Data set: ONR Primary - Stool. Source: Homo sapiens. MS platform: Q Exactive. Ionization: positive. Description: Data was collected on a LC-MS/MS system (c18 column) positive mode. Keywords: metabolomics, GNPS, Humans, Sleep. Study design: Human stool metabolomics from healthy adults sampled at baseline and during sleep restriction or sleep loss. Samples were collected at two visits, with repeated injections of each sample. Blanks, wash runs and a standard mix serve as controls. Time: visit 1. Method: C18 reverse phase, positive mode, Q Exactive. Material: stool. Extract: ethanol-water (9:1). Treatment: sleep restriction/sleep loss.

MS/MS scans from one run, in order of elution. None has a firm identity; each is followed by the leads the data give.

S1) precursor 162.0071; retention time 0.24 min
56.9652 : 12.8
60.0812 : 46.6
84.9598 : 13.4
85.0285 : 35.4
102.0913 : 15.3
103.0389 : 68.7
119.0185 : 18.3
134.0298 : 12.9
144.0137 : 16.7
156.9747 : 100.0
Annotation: Likely inorganic or metal-containing ion. A better scan would help confirm this.

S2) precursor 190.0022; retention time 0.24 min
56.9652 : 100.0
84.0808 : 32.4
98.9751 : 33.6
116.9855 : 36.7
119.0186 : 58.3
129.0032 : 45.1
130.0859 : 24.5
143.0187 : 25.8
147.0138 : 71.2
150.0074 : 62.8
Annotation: No confident formula. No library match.

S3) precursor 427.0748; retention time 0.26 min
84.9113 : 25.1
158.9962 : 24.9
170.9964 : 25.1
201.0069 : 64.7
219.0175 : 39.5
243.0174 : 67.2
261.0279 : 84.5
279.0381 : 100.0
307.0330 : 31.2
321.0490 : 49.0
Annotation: Likely metal adduct ion.

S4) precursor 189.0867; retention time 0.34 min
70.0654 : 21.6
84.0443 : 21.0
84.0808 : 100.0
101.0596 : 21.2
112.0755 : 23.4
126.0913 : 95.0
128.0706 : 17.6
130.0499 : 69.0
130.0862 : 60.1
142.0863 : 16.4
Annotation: C7H13N2O4+; most likely C7H12N2O4 as [M+H]+. No structure assigned. Class: Carboxylic acids and derivatives.
Chance of each structure for C7H12N2O4 [M+H]+: 15% Aceglutamide, CC(=O)NC(CCC(N)=O)C(=O)O; 85% none of these

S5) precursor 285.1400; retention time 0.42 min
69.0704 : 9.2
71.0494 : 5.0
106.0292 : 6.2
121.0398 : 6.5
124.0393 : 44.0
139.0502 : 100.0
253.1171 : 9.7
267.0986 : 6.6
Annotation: By mass alone: 71.0494 C4H7O+. No confident formula. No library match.

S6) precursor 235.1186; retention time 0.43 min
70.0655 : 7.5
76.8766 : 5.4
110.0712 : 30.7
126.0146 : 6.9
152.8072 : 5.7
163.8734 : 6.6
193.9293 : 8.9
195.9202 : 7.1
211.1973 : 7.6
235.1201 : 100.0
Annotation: [M+H]+ of C11H14N4O2; best candidate, uncertain: Cyclo(his-pro), O=C1C(Cc2cnc[nH]2)N=C(O)C2CCCN12.

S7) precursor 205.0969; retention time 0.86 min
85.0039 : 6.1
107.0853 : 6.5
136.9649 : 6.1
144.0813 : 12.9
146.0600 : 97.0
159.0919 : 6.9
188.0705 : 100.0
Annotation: Precursor loses NH3 to 188.0705. [M+H]+ of C11H12N2O2, probably Tryptophan, NC(Cc1c[nH]c2ccccc12)C(=O)O. Class: Indoles and derivatives.
Chance of each structure for C11H12N2O2 [M+H]+: 82% Tryptophan, NC(Cc1c[nH]c2ccccc12)C(=O)O; 18% none of these

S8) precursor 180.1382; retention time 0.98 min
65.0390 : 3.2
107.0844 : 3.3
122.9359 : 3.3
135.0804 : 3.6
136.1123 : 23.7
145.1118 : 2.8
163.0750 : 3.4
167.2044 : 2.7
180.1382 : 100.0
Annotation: Precursor loses C2H7N to 135.0804. Composition C11H18NO+; not identified further. A better scan would help confirm this.
